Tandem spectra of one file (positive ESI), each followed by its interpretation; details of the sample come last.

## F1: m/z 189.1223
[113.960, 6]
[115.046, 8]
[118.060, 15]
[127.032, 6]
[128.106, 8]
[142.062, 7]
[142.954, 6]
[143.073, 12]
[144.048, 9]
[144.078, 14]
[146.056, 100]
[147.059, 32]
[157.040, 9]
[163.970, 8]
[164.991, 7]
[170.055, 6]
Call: Likely formula C8H16N2O3 ([M+H]+, ion C8H17N2O3+). Elutes at 1.4 min.

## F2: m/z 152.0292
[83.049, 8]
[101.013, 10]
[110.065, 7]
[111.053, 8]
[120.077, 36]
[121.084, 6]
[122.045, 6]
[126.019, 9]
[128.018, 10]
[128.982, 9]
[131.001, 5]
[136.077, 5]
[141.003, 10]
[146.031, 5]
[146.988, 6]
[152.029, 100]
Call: No formula scored well. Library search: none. Elutes at 0.3 min.

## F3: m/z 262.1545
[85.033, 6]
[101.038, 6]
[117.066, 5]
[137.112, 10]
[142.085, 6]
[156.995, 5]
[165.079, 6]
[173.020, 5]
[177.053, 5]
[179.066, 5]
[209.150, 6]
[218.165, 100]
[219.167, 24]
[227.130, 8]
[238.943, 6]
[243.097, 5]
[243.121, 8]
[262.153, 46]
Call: Losses from the precursor: CO2 to 218.165. Formula candidates: C14H20N3O2+, score 0.19. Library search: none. Elutes at 2.6 min.

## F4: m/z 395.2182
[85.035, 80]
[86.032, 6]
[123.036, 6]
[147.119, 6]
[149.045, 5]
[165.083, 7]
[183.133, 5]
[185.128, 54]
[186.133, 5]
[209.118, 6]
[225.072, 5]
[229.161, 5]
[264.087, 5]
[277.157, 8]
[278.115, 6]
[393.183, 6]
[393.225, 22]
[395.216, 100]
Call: No formula scored well. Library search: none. Elutes at 3.4 min.

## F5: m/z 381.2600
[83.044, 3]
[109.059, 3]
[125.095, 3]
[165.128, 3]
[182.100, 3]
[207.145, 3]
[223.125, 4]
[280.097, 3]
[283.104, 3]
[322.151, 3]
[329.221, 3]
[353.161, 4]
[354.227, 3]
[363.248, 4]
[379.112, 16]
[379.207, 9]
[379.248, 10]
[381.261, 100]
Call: Losses from the precursor: H2O to 363.248. No formula scored well. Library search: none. Elutes at 4.0 min.

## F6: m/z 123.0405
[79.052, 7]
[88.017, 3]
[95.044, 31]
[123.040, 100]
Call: Losses from the precursor: CO to 95.044. Best ion formula, uncertain: C2H7N2O4+. Estimated probability 0.54. Elutes at 0.4 min.

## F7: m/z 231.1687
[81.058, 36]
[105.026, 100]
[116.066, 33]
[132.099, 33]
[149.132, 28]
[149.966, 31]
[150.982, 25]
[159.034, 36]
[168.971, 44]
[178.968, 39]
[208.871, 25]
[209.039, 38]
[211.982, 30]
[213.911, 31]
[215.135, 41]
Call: Best ion formula, uncertain: C11H23N2O3+. A better scan would help confirm this. Much of the strong signal is not assigned to this ion. Elutes at 1.4 min.

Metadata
Species: Homo sapiens
Acquired on: maXis
Run details: clinical group: healthy; material: skin
Project: DrugMetabolism
